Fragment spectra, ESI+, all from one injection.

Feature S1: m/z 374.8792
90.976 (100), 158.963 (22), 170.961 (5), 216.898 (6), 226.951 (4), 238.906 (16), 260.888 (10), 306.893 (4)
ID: Likely inorganic or metal-containing ion. RT = 0.6 min

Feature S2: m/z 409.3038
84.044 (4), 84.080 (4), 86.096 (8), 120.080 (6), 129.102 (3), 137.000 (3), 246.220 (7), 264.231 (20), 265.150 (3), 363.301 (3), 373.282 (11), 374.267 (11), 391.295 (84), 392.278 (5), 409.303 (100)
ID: The ion is C23H41N2O4+. RT = 2.9 min

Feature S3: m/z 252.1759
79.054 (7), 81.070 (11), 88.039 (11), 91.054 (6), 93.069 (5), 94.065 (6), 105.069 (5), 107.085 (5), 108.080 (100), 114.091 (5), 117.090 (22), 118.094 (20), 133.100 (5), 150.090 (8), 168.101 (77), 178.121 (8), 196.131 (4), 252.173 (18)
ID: Fragments with one fitting formula: 108.080 C7H10N+, 105.069 C8H9+, 94.065 C6H8N+, 91.054 C7H7+, 81.070 C6H9+, 79.054 C6H7+. RT = 4.3 min

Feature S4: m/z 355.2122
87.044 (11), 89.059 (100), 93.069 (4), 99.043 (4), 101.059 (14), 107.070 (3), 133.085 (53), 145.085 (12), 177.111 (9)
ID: Tentative formulas, best first: C16H35O6S+ 0.10. Fragments with one fitting formula: 145.085 C7H13O3+, 133.085 C6H13O3+, 101.059 C5H9O2+, 89.059 C4H9O2+, 87.044 C4H7O2+. Possible markers: 133.085 (polyethylene glycol unit), 89.059 (polyethylene glycol unit). RT = 4.4 min

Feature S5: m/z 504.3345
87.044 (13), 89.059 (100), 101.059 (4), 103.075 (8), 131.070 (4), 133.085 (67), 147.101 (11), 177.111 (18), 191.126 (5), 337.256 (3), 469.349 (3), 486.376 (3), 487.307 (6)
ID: [M+NH4]+ of C22H46O11; best candidate, uncertain: CCOCCOCCOCCOCCOCCOCCOCCOCCOCCOCCO. Class: Organooxygen compounds. RT = 4.6 min.
Structure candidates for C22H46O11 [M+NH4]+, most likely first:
CCOCCOCCOCCOCCOCCOCCOCCOCCOCCOCCO (0.61)
OCCOCCOCCOCCOCCCCOCCOCCOCCOCCOCCO (0.03)
something else (0.36)
Annotated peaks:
87.044 C4H7O2+
89.059 C4H9O2+
101.059 C5H9O2+
103.075 C5H11O2+
133.085 C6H13O3+
147.101 C7H15O3+
177.111 C8H17O4+
191.126 C9H19O4+
487.307 C22H47O11+ (NH3 lost)

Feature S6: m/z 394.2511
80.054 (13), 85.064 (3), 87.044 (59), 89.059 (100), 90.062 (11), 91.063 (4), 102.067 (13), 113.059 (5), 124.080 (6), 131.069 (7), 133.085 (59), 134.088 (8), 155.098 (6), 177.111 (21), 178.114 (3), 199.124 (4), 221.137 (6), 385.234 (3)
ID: Fragments with one fitting formula: 133.085 C6H13O3+, 131.069 C6H11O3+, 113.059 C6H9O2+, 89.059 C4H9O2+, 87.044 C4H7O2+. Possible markers: 133.085 (polyethylene glycol unit), 89.059 (polyethylene glycol unit). RT = 4.9 min

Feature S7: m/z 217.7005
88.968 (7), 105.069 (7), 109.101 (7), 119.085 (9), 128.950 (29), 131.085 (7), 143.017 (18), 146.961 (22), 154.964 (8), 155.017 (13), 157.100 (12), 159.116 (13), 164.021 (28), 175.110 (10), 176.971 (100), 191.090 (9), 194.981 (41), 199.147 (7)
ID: Not annotated. RT = 6.3 min

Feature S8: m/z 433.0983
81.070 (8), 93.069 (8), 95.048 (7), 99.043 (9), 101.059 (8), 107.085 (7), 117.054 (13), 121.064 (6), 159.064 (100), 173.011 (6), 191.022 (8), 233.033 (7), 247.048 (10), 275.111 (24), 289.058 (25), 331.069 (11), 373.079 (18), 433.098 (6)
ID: Tentative formulas, best first: C20H23ClNaO7+ 0.08. Precursor loses C2H4O2 to 373.079. Fragments with one fitting formula: 159.064 C7H11O4+, 121.064 C8H9O+, 117.054 C5H9O3+, 107.085 C8H11+, 101.059 C5H9O2+, 99.043 C5H7O2+, 95.048 C6H7O+, 93.069 C7H9+, 81.070 C6H9+. RT = 6.3 min

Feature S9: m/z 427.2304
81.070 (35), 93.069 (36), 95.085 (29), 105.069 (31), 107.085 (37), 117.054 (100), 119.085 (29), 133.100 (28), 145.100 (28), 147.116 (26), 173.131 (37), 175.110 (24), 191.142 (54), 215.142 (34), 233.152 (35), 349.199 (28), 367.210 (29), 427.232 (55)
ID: Ion C22H35O8+, likely [M+H]+ of C22H34O8; structure open. RT = 6.7 min.
Annotated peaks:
81.070 C6H9+
93.069 C7H9+
95.085 C7H11+
105.069 C8H9+
107.085 C8H11+
117.054 C5H9O3+
119.085 C9H11+
133.100 C10H13+
145.100 C11H13+
147.116 C11H15+
173.131 C13H17+
175.110 C12H15O+
191.142 C13H19O+
215.142 C15H19O+
233.152 C15H21O2+
349.199 C20H29O5+ (C2H6O3 lost)
367.210 C20H31O6+ (C2H4O2 lost)
427.232 C22H35O8+ precursor

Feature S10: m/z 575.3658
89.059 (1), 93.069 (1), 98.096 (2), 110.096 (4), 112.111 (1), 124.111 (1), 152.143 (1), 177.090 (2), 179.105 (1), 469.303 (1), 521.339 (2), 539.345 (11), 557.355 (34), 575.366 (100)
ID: Ion C32H51N2O7+, likely [M+H]+ of C32H50N2O7; structure open. RT = 7.0 min.
Annotated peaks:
98.096 C6H12N+
110.096 C7H12N+
112.111 C7H14N+
177.090 C11H13O2+
539.345 C32H47N2O5+ (2 H2O lost)
557.355 C32H49N2O6+ (H2O lost)
575.366 C32H51N2O7+ precursor

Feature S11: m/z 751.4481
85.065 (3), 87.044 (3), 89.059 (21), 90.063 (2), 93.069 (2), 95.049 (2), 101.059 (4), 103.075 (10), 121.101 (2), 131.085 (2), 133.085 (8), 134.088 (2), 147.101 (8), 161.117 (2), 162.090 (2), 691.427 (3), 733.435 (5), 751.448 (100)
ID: Tentative formulas, best first: C43H63N2O9+ 0.56. Top candidate: [M+H]+ of C43H62N2O9. If C43H63N2O9+: main product ions: 733.435 C43H61N2O8+, 691.427 C41H59N2O7+, 162.090 C10H12NO+, 161.117 C8H17O3+, 147.101 C7H15O3+, 131.085 C10H11+, 121.101 C9H13+, 103.075 C5H11O2+, 101.059 C5H9O2+, 95.049 C6H7O+, 93.069 C7H9+, 87.044 C4H7O2+, 85.065 C5H9O+. Precursor loses C2H4O2 to 691.427. RT = 7.0 min

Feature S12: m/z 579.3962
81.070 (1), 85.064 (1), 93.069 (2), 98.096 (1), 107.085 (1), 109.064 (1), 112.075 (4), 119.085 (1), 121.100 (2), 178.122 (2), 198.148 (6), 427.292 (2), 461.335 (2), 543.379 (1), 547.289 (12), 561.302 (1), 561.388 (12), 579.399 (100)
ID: Tentative composition C32H55N2O7+. RT = 7.3 min.
Annotated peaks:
81.070 C6H9+
85.064 C5H9O+
93.069 C7H9+
98.096 C6H12N+
107.085 C8H11+
109.064 C7H9O+
112.075 C6H10NO+
119.085 C9H11+
121.100 C9H13+
178.122 C11H16NO+
198.148 C11H20NO2+
461.335 C27H45N2O4+
561.388 C32H53N2O6+ (H2O lost)
579.399 C32H55N2O7+ precursor

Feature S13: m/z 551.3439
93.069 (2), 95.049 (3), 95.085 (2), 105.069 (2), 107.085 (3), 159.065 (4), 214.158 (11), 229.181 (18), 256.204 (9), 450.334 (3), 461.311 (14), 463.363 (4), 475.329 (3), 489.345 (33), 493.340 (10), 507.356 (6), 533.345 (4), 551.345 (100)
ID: Tentative formulas, best first: C33H47N2O5+ 0.55. If C33H47N2O5+: fragments: 507.356 C32H47N2O3+, 493.340 C31H45N2O3+, 489.345 C32H45N2O2+, 475.329 C31H43N2O2+, 450.334 C30H44NO2+, 256.204 C18H26N+, 214.158 C15H20N+, 159.065 C7H11O4+, 107.085 C8H11+, 105.069 C8H9+, 95.085 C7H11+, 95.049 C6H7O+, 93.069 C7H9+. RT = 7.3 min

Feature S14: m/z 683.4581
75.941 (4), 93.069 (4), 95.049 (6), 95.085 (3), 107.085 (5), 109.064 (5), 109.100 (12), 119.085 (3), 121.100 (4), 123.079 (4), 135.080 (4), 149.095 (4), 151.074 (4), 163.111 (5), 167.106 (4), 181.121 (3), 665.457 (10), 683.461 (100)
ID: Fragments with one fitting formula: 167.106 C10H15O2+, 163.111 C11H15O+, 151.074 C9H11O2+, 149.095 C10H13O+, 135.080 C9H11O+, 123.079 C8H11O+, 121.100 C9H13+, 119.085 C9H11+, 109.100 C8H13+, 109.064 C7H9O+, 107.085 C8H11+, 95.085 C7H11+, 95.049 C6H7O+, 93.069 C7H9+. RT = 7.6 min

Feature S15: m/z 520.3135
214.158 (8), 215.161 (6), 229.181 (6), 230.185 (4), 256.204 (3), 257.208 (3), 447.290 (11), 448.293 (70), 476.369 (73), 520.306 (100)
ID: Tentative composition C24H48NaO10+. The selected precursor is its M+1 isotope peak. RT = 7.6 min

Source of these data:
Source given for the study: environmental samples
MS platform: Q Exactive
Preparation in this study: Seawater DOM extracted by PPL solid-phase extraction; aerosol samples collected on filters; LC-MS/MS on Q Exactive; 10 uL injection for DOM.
Setting: BEAST 2018 mesocosm experiment
Material: sea spray aerosol
Bloom: 2
Time: time point A
Project: Non-targted MS/MS of Seaspray Aerosols amd DOM from BEAST 2018 experiment
MassIVE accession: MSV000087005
